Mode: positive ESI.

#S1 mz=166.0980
166.1001 -- 16
125.0806 -- 8
124.0872 -- 100 C6H10N3+ loss of C2H2O
109.0385 -- 4
83.0607 -- 12 C4H7N2+ loss of C4H5NO
What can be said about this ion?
Ion C8H12N3O+, likely [M+H]+ of C8H11N3O; structure open. A better scan would help confirm this. (p = 0.84). Retention time: 6.5 min.
Structure candidates for C8H11N3O [M+H]+, most likely first: N-(2,5-dimethylpyrimidin-4-yl)acetamide, CC(=O)Nc1nc(C)ncc1C (in silico) 0.08; CC(=O)Nc1cnc(C)nc1C (in silico) 0.04; CC(=O)Nc1nc(C)cnc1C (in silico) 0.03; not listed 0.85

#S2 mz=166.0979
166.0969 -- 10 precursor
125.0734 -- 8
124.0871 -- 100 C6H10N3+ loss of C2H2O
110.0633 -- 5
108.0452 -- 3
107.0595 -- 15
105.0477 -- 3
83.0605 -- 14 C4H7N2+ loss of C4H5NO
Best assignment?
Ion C8H12N3O+, likely [M+H]+ of C8H11N3O; structure open. A better scan would help confirm this. (p = 0.84). Retention time: 7.0 min.
Structure candidates for C8H11N3O [M+H]+, most likely first: N-(2,5-dimethylpyrimidin-4-yl)acetamide, CC(=O)Nc1nc(C)ncc1C (in silico) 0.08; CC(=O)Nc1cnc(C)nc1C (in silico) 0.04; CC(=O)Nc1nc(C)cnc1C (in silico) 0.03; not listed 0.85

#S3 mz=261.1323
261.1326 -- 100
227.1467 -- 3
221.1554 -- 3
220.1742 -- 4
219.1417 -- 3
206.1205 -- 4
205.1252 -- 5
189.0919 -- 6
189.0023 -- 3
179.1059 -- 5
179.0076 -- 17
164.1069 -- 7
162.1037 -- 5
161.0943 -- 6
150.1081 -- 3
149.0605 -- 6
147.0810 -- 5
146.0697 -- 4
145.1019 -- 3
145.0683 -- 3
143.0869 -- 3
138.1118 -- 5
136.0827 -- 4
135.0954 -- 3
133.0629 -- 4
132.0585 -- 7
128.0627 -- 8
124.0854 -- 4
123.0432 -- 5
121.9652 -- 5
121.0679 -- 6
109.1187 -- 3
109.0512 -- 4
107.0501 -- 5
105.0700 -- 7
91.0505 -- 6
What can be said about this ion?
Fragments with one fitting formula: 145.1019 C11H13+, 109.0512 C4H5N4+, 105.0700 C8H9+. Retention time: 7.8 min.

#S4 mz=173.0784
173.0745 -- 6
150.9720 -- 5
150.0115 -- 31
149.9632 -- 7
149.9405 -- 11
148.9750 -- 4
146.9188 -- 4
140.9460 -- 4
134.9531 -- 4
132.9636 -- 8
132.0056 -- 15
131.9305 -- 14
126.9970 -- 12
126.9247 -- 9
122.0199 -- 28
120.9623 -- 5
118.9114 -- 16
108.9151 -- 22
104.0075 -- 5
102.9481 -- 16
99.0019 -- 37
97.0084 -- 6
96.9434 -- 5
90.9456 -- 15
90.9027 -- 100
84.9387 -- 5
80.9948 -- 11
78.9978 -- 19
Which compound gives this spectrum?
Tentative composition C6H14NaO4+. The call may need more than this one scan. Some main peaks are unassigned, so the spectrum may be mixed. Retention time: 8.1 min.

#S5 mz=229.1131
229.1141 -- 17 precursor
181.9512 -- 3
173.0950 -- 10
172.0901 -- 100 C7H14N3S+ loss of C2H3NO
170.9720 -- 3
163.9388 -- 4
157.0684 -- 17
156.0610 -- 5
142.9935 -- 9
142.0434 -- 6 C5H8N3S+ loss of C4H9NO
124.9834 -- 13
116.0282 -- 33 C3H6N3S+
89.0191 -- 4
74.0061 -- 4 C2H4NS+
Best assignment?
Tentative composition C9H17N4OS+. The call may need more than this one scan. (p = 0.63). Retention time: 8.2 min.
Structure candidates for C9H16N4OS [M+H]+, most likely first: Tebuthiuron, CNC(=O)N(C)c1nnc(C(C)(C)C)s1 0.49; not listed 0.51

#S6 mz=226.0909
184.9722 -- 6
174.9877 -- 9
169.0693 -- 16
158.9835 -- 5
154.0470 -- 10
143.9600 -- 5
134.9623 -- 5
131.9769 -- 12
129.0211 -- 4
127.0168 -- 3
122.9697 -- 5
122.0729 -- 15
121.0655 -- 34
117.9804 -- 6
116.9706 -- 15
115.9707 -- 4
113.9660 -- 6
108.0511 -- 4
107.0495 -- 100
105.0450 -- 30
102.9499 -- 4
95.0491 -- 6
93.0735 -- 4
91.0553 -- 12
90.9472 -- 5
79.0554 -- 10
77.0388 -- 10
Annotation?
Fragments with one fitting formula: 121.0655 C8H9O+, 107.0495 C7H7O+, 95.0491 C6H7O+, 77.0388 C6H5+. Retention time: 8.4 min.

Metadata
MS platform: maXis
Run type: standard
Method: LC-MS/MS, qTOF maXis II HD
Material: pesticide standard mix 2
Title: Pesticide standards on the qTOF Maxis II HD in positive and negative ionisation mode. Collected for the EU project 3D-Plant2Cells
